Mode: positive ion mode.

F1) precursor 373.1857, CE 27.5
55.0551 | 145 [C4H7+]
56.9656 | 128
67.0550 | 367 [C5H7+]
69.0343 | 259 [C4H5O+]
69.0706 | 188 [C5H9+]
79.0549 | 269 [C6H7+]
81.0341 | 211 [C5H5O+]
81.0706 | 995 [C6H9+]
85.0291 | 180 [C4H5O2+]
91.0548 | 318 [C7H7+]
93.0704 | 268 [C7H9+]
95.0860 | 352 [C7H11+]
105.0703 | 513 [C8H9+]
107.0859 | 250 [C8H11+]
119.0858 | 309 [C9H11+]
121.1015 | 355 [C9H13+]
123.1171 | 350 [C9H15+]
127.0389 | 183 [C6H7O3+]
137.0597 | 174 [C8H9O2+]
147.1169 | 1000 [C11H15+]
165.1275 | 674 [C11H17O+]
229.1427 | 165 [C12H21O4+ loss of C6H8O4]
Best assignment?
Ion formula probably C18H29O8+.

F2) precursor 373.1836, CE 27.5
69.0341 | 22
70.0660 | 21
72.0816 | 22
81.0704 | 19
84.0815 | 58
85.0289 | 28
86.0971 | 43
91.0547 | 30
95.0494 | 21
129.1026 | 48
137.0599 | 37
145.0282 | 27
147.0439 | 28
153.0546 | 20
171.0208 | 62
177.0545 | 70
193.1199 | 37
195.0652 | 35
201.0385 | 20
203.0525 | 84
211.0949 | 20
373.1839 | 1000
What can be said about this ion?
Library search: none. No confident formula. Losses from the precursor: C6H12O6 to 193.1199. Fragments with one fitting formula: 153.0546 C8H9O3+, 137.0599 C8H9O2+, 129.1026 C6H13N2O+, 95.0494 C6H7O+, 91.0547 C7H7+, 85.0289 C4H5O2+, 81.0704 C6H9+.

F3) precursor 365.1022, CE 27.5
69.8914 | 16
79.0548 | 11
81.0706 | 15
91.0548 | 23 [C7H7+]
201.0542 | 19
216.0419 | 22
217.0501 | 19
248.0831 | 13
251.0700 | 17
265.0859 | 23 [C17H13O3+ loss of C4H4O3]
277.0854 | 16
279.0651 | 98 [C17H11O4+ loss of C4H6O2]
293.0807 | 58 [C18H13O4+ loss of C3H4O2]
307.0601 | 81 [C18H11O5+ loss of C3H6O]
321.0757 | 21 [C19H13O5+ loss of C2H4O]
322.0469 | 28
322.0839 | 43
335.0547 | 49 [C19H11O6+ loss of C2H6]
337.0700 | 13
349.0701 | 22 [C20H13O6+ loss of CH4]
350.0784 | 502 [C20H14O6+•]
365.1018 | 1000 [C21H17O6+ precursor]
Best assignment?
Likely formula C21H16O6 ([M+H]+, ion C21H17O6+).

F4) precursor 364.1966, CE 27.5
61.0292 | 45 [C2H5O2+]
69.0343 | 185 [C4H5O+]
69.0707 | 168 [C5H9+]
70.0661 | 54 [C4H8N+]
74.0244 | 90 [C2H4NO2+]
81.0341 | 67 [C5H5O+]
85.0291 | 302 [C4H5O2+]
90.0556 | 64 [C3H8NO2+]
97.0289 | 106 [C5H5O2+]
109.0288 | 58 [C6H5O2+]
127.0392 | 82 [C6H7O3+]
138.1278 | 219 [C9H16N+]
145.0497 | 42 [C6H9O4+]
156.1383 | 122 [C9H18NO+]
163.0391 | 42 [C9H7O3+]
184.1333 | 358 [C10H18NO2+ loss of C6H12O6]
185.0423 | 44
202.1083 | 103 [C9H16NO4+ loss of C7H14O4]
202.1438 | 1000 [C10H20NO3+ loss of C6H10O5]
203.0527 | 91
220.1184 | 53 [C9H18NO5+ loss of C7H12O3]
364.1969 | 382 [C16H30NO8+ precursor]
Identity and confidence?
Likely formula C16H29NO8 ([M+H]+, ion C16H30NO8+).

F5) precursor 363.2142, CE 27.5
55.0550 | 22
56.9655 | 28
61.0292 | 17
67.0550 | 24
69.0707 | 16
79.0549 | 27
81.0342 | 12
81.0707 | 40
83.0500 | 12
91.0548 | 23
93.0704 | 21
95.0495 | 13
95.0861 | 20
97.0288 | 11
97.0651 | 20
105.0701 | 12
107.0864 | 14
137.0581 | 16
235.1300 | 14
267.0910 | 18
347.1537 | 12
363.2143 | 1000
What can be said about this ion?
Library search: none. No confident formula. Fragments with one fitting formula: 105.0701 C8H9+, 97.0651 C6H9O+, 97.0288 C5H5O2+, 95.0495 C6H7O+, 93.0704 C7H9+, 91.0548 C7H7+.

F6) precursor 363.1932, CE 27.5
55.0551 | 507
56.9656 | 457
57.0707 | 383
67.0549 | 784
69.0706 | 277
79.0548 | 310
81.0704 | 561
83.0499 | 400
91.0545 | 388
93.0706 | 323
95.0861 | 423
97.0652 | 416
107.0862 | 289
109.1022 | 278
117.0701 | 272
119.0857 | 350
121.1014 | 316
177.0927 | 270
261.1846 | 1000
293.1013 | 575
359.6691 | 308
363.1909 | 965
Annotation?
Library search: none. No confident formula. Fragments with one fitting formula: 121.1014 C9H13+, 119.0857 C9H11+, 117.0701 C9H9+, 97.0652 C6H9O+, 95.0861 C7H11+, 91.0545 C7H7+, 81.0704 C6H9+, 79.0548 C6H7+.

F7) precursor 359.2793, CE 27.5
67.0551 | 457 [C5H7+]
69.0343 | 681 [C4H5O+]
69.0707 | 433 [C5H9+]
79.0550 | 350 [C6H7+]
81.0707 | 1000 [C6H9+]
91.0548 | 572 [C7H7+]
93.0704 | 851 [C7H9+]
95.0497 | 363 [C6H7O+]
95.0861 | 800 [C7H11+]
105.0704 | 569 [C8H9+]
107.0859 | 549 [C8H11+]
109.1016 | 411 [C8H13+]
119.0861 | 361 [C9H11+]
121.1015 | 405 [C9H13+]
137.0599 | 692 [C8H9O2+]
154.0261 | 408
162.0312 | 468
167.0704 | 352 [C9H11O3+ loss of C11H28O2]
182.0210 | 422
200.0318 | 713
313.1071 | 355
341.1359 | 456
What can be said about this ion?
Ion formula probably C20H39O5+.

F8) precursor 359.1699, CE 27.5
61.0292 | 41 [C2H5O2+]
67.0550 | 32
69.0343 | 79 [C4H5O+]
70.0659 | 33
72.0816 | 34
81.0342 | 36
85.0291 | 338 [C4H5O2+]
91.0548 | 63 [C7H7+]
93.0704 | 74 [C7H9+]
97.0289 | 78 [C5H5O2+]
105.0704 | 89 [C8H9+]
107.0860 | 232 [C8H11+]
109.0291 | 38
119.0858 | 34
127.0394 | 64 [C6H7O3+]
133.1013 | 252 [C10H13+]
135.1169 | 234 [C10H15+]
137.0599 | 35
145.0497 | 41 [C6H9O4+]
161.0962 | 111 [C11H13O+ loss of C6H14O7]
179.1068 | 387 [C11H15O2+ loss of C6H12O6]
197.1173 | 1000 [C11H17O3+ loss of C6H10O5]
Which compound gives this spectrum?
[M+H]+ of C17H26O8; a weak lead is CC1(C)CC(OC2OC(CO)C(O)C(O)C2O)CC2(C)OC(=O)C=C12 or something close to it.
Chance of each structure for C17H26O8 [M+H]+: CC1(C)CC(OC2OC(CO)C(O)C(O)C2O)CC2(C)OC(=O)C=C12 (0.60); something else (0.40)

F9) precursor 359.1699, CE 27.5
61.0291 | 34
69.0343 | 79 [C4H5O+]
70.0658 | 35
81.0341 | 41 [C5H5O+]
85.0290 | 331 [C4H5O2+]
86.0971 | 38
91.0548 | 87 [C7H7+]
93.0704 | 98 [C7H9+]
95.0495 | 48 [C6H7O+]
97.0289 | 70 [C5H5O2+]
105.0702 | 95 [C8H9+]
107.0859 | 237 [C8H11+]
109.1015 | 33
127.0390 | 79 [C6H7O3+]
133.1012 | 239 [C10H13+]
135.1169 | 229 [C10H15+]
137.0597 | 36
145.0496 | 36
161.0961 | 124 [C11H13O+ loss of C6H14O7]
179.1066 | 418 [C11H15O2+ loss of C6H12O6]
197.1172 | 1000 [C11H17O3+ loss of C6H10O5]
213.0762 | 37
What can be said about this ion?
[M+H]+ of C17H26O8; a weak lead is CC1(C)CC(OC2OC(CO)C(O)C(O)C2O)CC2(C)OC(=O)C=C12 or something close to it. Class: Organooxygen compounds.
Chance of each structure for C17H26O8 [M+H]+: CC1(C)CC(OC2OC(CO)C(O)C(O)C2O)CC2(C)OC(=O)C=C12 (0.60); something else (0.40)

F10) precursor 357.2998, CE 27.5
55.0551 | 567 [C4H7+]
57.0344 | 288 [C3H5O+]
57.0708 | 470 [C4H9+]
67.0550 | 248 [C5H7+]
69.0707 | 857 [C5H9+]
71.0863 | 285 [C5H11+]
79.0550 | 139 [C6H7+]
81.0706 | 392 [C6H9+]
83.0862 | 509 [C6H11+]
85.1017 | 138 [C6H13+]
93.0705 | 198 [C7H9+]
95.0861 | 343 [C7H11+]
97.0652 | 155 [C6H9O+]
97.1018 | 365 [C7H13+]
107.0860 | 165 [C8H11+]
109.1017 | 140 [C8H13+]
121.1014 | 164 [C9H13+]
135.1168 | 162 [C10H15+]
149.1325 | 123 [C11H17+]
265.2533 | 167 [C18H33O+ loss of C3H8O3]
339.2901 | 164 [C21H39O3+ loss of H2O]
357.3001 | 1000 [C21H41O4+ precursor]
Identity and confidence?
Tentatively the lipid MG 18:1 (C21H40O4, [M+H]+).

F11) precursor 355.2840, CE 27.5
55.0551 | 417 [C4H7+]
57.0708 | 170 [C4H9+]
67.0550 | 794 [C5H7+]
69.0707 | 480 [C5H9+]
79.0550 | 280 [C6H7+]
81.0706 | 1000 [C6H9+]
83.0861 | 328 [C6H11+]
91.0547 | 217 [C7H7+]
93.0704 | 343 [C7H9+]
95.0861 | 865 [C7H11+]
97.1016 | 193 [C7H13+]
105.0704 | 161 [C8H9+]
107.0860 | 205 [C8H11+]
109.1016 | 408 [C8H13+]
121.1013 | 244 [C9H13+]
123.1171 | 208 [C9H15+]
133.1013 | 193 [C10H13+]
147.1168 | 165 [C11H15+]
245.2265 | 429 [C18H29+ loss of C3H10O4]
263.2368 | 412 [C18H31O+ loss of C3H8O3]
337.2732 | 226 [C21H37O3+ loss of H2O]
355.2829 | 189 [C21H39O4+ precursor]
Annotation?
Ion formula C21H39O4+; adduct and structure open.

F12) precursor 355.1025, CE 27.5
55.0187 | 28
69.0344 | 27
70.0657 | 33
85.0290 | 33
89.0394 | 76 [C7H5+]
97.0288 | 27
107.0498 | 49 [C7H7O+]
117.0340 | 58 [C8H5O+]
121.0285 | 106 [C7H5O2+]
122.0601 | 85
133.0283 | 90 [C8H5O2+]
135.0443 | 224 [C8H7O2+]
137.0599 | 49 [C8H9O2+]
145.0285 | 126 [C9H5O2+]
161.0229 | 84 [C9H5O3+ loss of C7H14O6]
163.0391 | 1000 [C9H7O3+ loss of C7H12O6]
165.0547 | 33
178.0263 | 55
180.0791 | 30
181.0489 | 33
193.0497 | 644 [C10H9O4+ loss of C6H10O5]
201.0548 | 43 [C12H9O3+ loss of C4H10O6]
What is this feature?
[M+H]+ of C16H18O9; a weak lead is Chlorogenic Acid, O=C(C=Cc1ccc(O)c(O)c1)OC1CC(O)(C(=O)O)CC(O)C1O or something close to it.
Chance of each structure for C16H18O9 [M+H]+: Chlorogenic Acid, O=C(C=Cc1ccc(O)c(O)c1)OC1CC(O)(C(=O)O)CC(O)C1O (0.37); Scopolin, COc1cc2ccc(=O)oc2cc1OC1OC(CO)C(O)C(O)C1O (0.12); Magnolioside, COc1cc2oc(=O)ccc2cc1OC1OC(CO)C(O)C(O)C1O (0.05); something else (0.46)

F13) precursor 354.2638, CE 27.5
55.0551 | 55 [C4H7+]
62.0609 | 627 [C2H8NO+]
67.0551 | 63 [C5H7+]
69.0707 | 67 [C5H9+]
70.0407 | 49
71.0863 | 109 [C5H11+]
79.0549 | 65 [C6H7+]
81.0706 | 72 [C6H9+]
93.0705 | 56 [C7H9+]
95.0860 | 46 [C7H11+]
99.0810 | 53 [C6H11O+]
121.0653 | 43 [C8H9O+]
196.1334 | 87 [C11H18NO2+ loss of C9H18O2]
214.1444 | 56 [C11H20NO3+ loss of C9H16O]
238.1799 | 34
275.2004 | 38
293.2111 | 197 [C18H29O3+ loss of C2H7NO]
299.0549 | 88
318.2428 | 106 [C20H32NO2+ loss of 2 H2O]
336.2534 | 1000 [C20H34NO3+ loss of H2O]
337.2570 | 43
354.2639 | 55 [C20H36NO4+ precursor]
Which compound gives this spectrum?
Tentatively the lipid NAE 18:3;O2 (C20H35NO4, [M+H]+).

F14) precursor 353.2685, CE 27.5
55.0551 | 231 [C4H7+]
67.0550 | 266 [C5H7+]
69.0707 | 314 [C5H9+]
79.0549 | 223 [C6H7+]
81.0705 | 1000 [C6H9+]
91.0547 | 277 [C7H7+]
93.0704 | 318 [C7H9+]
95.0861 | 383 [C7H11+]
99.0809 | 431 [C6H11O+]
105.0703 | 467 [C8H9+]
107.0859 | 330 [C8H11+]
109.0652 | 204 [C7H9O+]
109.1015 | 426 [C8H13+]
119.0857 | 289 [C9H11+]
121.1014 | 173 [C9H13+]
133.1014 | 157 [C10H13+]
135.1169 | 176 [C10H15+]
147.1168 | 264 [C11H15+]
161.1325 | 419 [C12H17+ loss of C9H20O4]
207.1380 | 337 [C13H19O2+ loss of C8H18O2]
237.1852 | 168 [C15H25O2+ loss of C6H12O2]
335.2583 | 251 [C21H35O3+ loss of H2O]
Which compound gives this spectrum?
Likely formula C21H36O4 ([M+H]+, ion C21H37O4+).
Chance of each structure for C21H36O4 [M+H]+: CCC1OC(=O)C(C)C(O)C(C)C(C)C(C)CCC(=O)C(C)=CC1C (0.08); CCC1OC(=O)C(C)CC(C)C(O)C(C)CC(C)C(=O)C(C)=CC1C (0.07); CCC1OC(=O)C(C)C(O)C(C)CC(C)CC(C)C(=O)C(C)=CC1C (0.03); something else (0.82)

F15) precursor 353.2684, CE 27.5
55.0551 | 141 [C4H7+]
67.0550 | 962 [C5H7+]
69.0706 | 144 [C5H9+]
79.0549 | 441 [C6H7+]
81.0705 | 1000 [C6H9+]
91.0548 | 205 [C7H7+]
93.0704 | 540 [C7H9+]
95.0860 | 787 [C7H11+]
105.0703 | 181 [C8H9+]
107.0859 | 361 [C8H11+]
109.1015 | 382 [C8H13+]
119.0857 | 143 [C9H11+]
121.1014 | 325 [C9H13+]
123.1171 | 213 [C9H15+]
131.0857 | 185 [C10H11+]
135.1169 | 265 [C10H15+]
145.1013 | 141 [C11H13+]
149.1324 | 193 [C11H17+]
173.1325 | 154 [C13H17+ loss of C8H20O4]
243.2108 | 215 [C18H27+ loss of C3H10O4]
261.2213 | 866 [C18H29O+ loss of C3H8O3]
353.2685 | 197 [C21H37O4+ precursor]
Best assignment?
Tentatively the lipid MG 18:3 (C21H36O4, [M+H]+).

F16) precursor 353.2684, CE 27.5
55.0551 | 149 [C4H7+]
67.0550 | 836 [C5H7+]
79.0549 | 440 [C6H7+]
81.0706 | 895 [C6H9+]
91.0548 | 249 [C7H7+]
93.0704 | 580 [C7H9+]
95.0861 | 674 [C7H11+]
105.0705 | 169 [C8H9+]
107.0860 | 351 [C8H11+]
109.1016 | 290 [C8H13+]
121.1014 | 308 [C9H13+]
123.1170 | 209 [C9H15+]
131.0857 | 232 [C10H11+]
133.1014 | 146 [C10H13+]
135.1169 | 268 [C10H15+]
145.1011 | 139 [C11H13+]
149.1326 | 212 [C11H17+]
159.1171 | 174 [C12H15+ loss of C9H22O4]
173.1328 | 150 [C13H17+ loss of C8H20O4]
243.2106 | 235 [C18H27+ loss of C3H10O4]
261.2214 | 1000 [C18H29O+ loss of C3H8O3]
353.2691 | 224 [C21H37O4+ precursor]
Annotation?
Tentatively the lipid MG 18:3 (C21H36O4, [M+H]+).

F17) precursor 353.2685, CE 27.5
55.0551 | 136 [C4H7+]
67.0551 | 1000 [C5H7+]
79.0550 | 378 [C6H7+]
81.0706 | 941 [C6H9+]
91.0549 | 164 [C7H7+]
93.0705 | 469 [C7H9+]
95.0861 | 677 [C7H11+]
105.0702 | 142 [C8H9+]
107.0861 | 318 [C8H11+]
109.1016 | 398 [C8H13+]
119.0860 | 134 [C9H11+]
121.1015 | 300 [C9H13+]
123.1170 | 224 [C9H15+]
131.0856 | 194 [C10H11+]
133.1014 | 120 [C10H13+]
135.1169 | 274 [C10H15+]
149.1327 | 144 [C11H17+]
159.1172 | 144 [C12H15+ loss of C9H22O4]
173.1331 | 151 [C13H17+ loss of C8H20O4]
243.2115 | 179 [C18H27+ loss of C3H10O4]
261.2216 | 864 [C18H29O+ loss of C3H8O3]
353.2676 | 183 [C21H37O4+ precursor]
Which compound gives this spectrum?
Tentatively the lipid MG 18:3 (C21H36O4, [M+H]+).

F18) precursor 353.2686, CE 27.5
55.0551 | 145 [C4H7+]
67.0551 | 819 [C5H7+]
79.0550 | 460 [C6H7+]
81.0706 | 877 [C6H9+]
91.0548 | 207 [C7H7+]
93.0704 | 580 [C7H9+]
95.0861 | 636 [C7H11+]
105.0704 | 164 [C8H9+]
107.0861 | 308 [C8H11+]
109.1015 | 327 [C8H13+]
119.0859 | 137 [C9H11+]
121.1015 | 294 [C9H13+]
123.1171 | 165 [C9H15+]
131.0858 | 180 [C10H11+]
135.1170 | 240 [C10H15+]
145.1013 | 162 [C11H13+]
149.1327 | 184 [C11H17+]
159.1171 | 155 [C12H15+ loss of C9H22O4]
173.1328 | 166 [C13H17+ loss of C8H20O4]
243.2109 | 206 [C18H27+ loss of C3H10O4]
261.2215 | 1000 [C18H29O+ loss of C3H8O3]
353.2692 | 219 [C21H37O4+ precursor]
What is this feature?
Tentatively the lipid MG 18:3 (C21H36O4, [M+H]+).

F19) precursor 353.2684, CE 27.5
55.0551 | 132 [C4H7+]
67.0550 | 897 [C5H7+]
79.0549 | 470 [C6H7+]
81.0706 | 878 [C6H9+]
91.0549 | 227 [C7H7+]
93.0705 | 554 [C7H9+]
95.0861 | 620 [C7H11+]
105.0703 | 194 [C8H9+]
107.0859 | 403 [C8H11+]
109.1015 | 358 [C8H13+]
119.0858 | 152 [C9H11+]
121.1014 | 307 [C9H13+]
123.1171 | 204 [C9H15+]
131.0857 | 224 [C10H11+]
135.1168 | 279 [C10H15+]
145.1013 | 162 [C11H13+]
149.1324 | 225 [C11H17+]
159.1171 | 176 [C12H15+ loss of C9H22O4]
173.1328 | 156 [C13H17+ loss of C8H20O4]
243.2106 | 210 [C18H27+ loss of C3H10O4]
261.2214 | 1000 [C18H29O+ loss of C3H8O3]
353.2696 | 251 [C21H37O4+ precursor]
Identity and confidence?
Tentatively the lipid MG 18:3 (C21H36O4, [M+H]+).

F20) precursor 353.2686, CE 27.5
55.0551 | 184 [C4H7+]
67.0550 | 957 [C5H7+]
69.0707 | 229 [C5H9+]
79.0549 | 500 [C6H7+]
81.0705 | 1000 [C6H9+]
91.0548 | 366 [C7H7+]
93.0704 | 724 [C7H9+]
95.0861 | 738 [C7H11+]
105.0704 | 250 [C8H9+]
107.0859 | 432 [C8H11+]
109.1014 | 368 [C8H13+]
119.0858 | 233 [C9H11+]
121.1013 | 375 [C9H13+]
123.1168 | 172 [C9H15+]
131.0856 | 343 [C10H11+]
133.1015 | 202 [C10H13+]
135.1168 | 267 [C10H15+]
145.1014 | 165 [C11H13+]
149.1322 | 264 [C11H17+]
159.1167 | 167 [C12H15+ loss of C9H22O4]
243.2110 | 310 [C18H27+ loss of C3H10O4]
261.2215 | 825 [C18H29O+ loss of C3H8O3]
Annotation?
Tentatively the lipid MG 18:3 (C21H36O4, [M+H]+).

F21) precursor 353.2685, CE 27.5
55.0551 | 148 [C4H7+]
67.0551 | 991 [C5H7+]
79.0550 | 423 [C6H7+]
81.0706 | 1000 [C6H9+]
91.0548 | 179 [C7H7+]
93.0704 | 537 [C7H9+]
95.0861 | 752 [C7H11+]
105.0702 | 186 [C8H9+]
107.0859 | 364 [C8H11+]
109.1015 | 430 [C8H13+]
119.0857 | 169 [C9H11+]
121.1015 | 284 [C9H13+]
123.1170 | 208 [C9H15+]
131.0857 | 191 [C10H11+]
133.1014 | 171 [C10H13+]
135.1169 | 257 [C10H15+]
149.1325 | 221 [C11H17+]
159.1169 | 163 [C12H15+ loss of C9H22O4]
173.1330 | 144 [C13H17+ loss of C8H20O4]
243.2109 | 201 [C18H27+ loss of C3H10O4]
261.2214 | 938 [C18H29O+ loss of C3H8O3]
353.2685 | 230 [C21H37O4+ precursor]
What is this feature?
Tentatively the lipid MG 18:3 (C21H36O4, [M+H]+).

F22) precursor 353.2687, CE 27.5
55.0551 | 198 [C4H7+]
67.0551 | 923 [C5H7+]
69.0707 | 144 [C5H9+]
79.0550 | 471 [C6H7+]
81.0706 | 1000 [C6H9+]
91.0547 | 191 [C7H7+]
93.0705 | 561 [C7H9+]
95.0861 | 686 [C7H11+]
105.0705 | 214 [C8H9+]
107.0860 | 343 [C8H11+]
109.1016 | 408 [C8H13+]
119.0858 | 182 [C9H11+]
121.1015 | 317 [C9H13+]
123.1171 | 225 [C9H15+]
131.0856 | 230 [C10H11+]
133.1015 | 178 [C10H13+]
135.1169 | 236 [C10H15+]
145.1013 | 178 [C11H13+]
149.1326 | 213 [C11H17+]
159.1169 | 150 [C12H15+ loss of C9H22O4]
243.2108 | 215 [C18H27+ loss of C3H10O4]
261.2215 | 833 [C18H29O+ loss of C3H8O3]
What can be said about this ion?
Tentatively the lipid MG 18:3 (C21H36O4, [M+H]+).

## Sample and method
Source given for the study: Wisteria sinensis
Acquired on: Q Exactive
Dataset: Reference metabolome of Wisteria sinensis, several tissues, redundant spectra removed
